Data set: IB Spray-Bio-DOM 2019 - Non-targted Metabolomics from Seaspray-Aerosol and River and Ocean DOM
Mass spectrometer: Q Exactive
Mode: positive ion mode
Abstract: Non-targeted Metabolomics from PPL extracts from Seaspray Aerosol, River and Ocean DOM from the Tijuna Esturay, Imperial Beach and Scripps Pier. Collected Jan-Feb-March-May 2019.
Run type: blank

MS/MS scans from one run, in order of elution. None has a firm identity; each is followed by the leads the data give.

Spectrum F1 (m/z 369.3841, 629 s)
{"peaks": [[324.3263,100,"C21H42NO+"],[369.3840,59,"precursor"]]}
ID: [M+H]+ of C23H48N2O; probably Stearamidopropyl dimethylamine, CCCCCCCCCCCCCCCCCC(=O)NCCCN(C)C or a near isomer. Class: Fatty Acyls.
Possible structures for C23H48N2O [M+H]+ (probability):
Stearamidopropyl dimethylamine, CCCCCCCCCCCCCCCCCC(=O)NCCCN(C)C: 0.81
something else: 0.19

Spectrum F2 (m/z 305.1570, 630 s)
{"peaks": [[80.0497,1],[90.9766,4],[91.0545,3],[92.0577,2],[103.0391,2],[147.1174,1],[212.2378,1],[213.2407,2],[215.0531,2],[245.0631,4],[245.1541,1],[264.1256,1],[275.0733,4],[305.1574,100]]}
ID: Composition C12H26NaO7+; not identified further. This ion alone may not settle the call.

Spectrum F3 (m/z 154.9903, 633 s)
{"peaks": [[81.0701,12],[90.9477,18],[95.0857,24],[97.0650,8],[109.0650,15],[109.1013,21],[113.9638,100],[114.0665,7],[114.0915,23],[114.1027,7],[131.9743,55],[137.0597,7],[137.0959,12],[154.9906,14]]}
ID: Probably not a sample metabolite as such: iron adduct ion, FeC4H7N2O+.
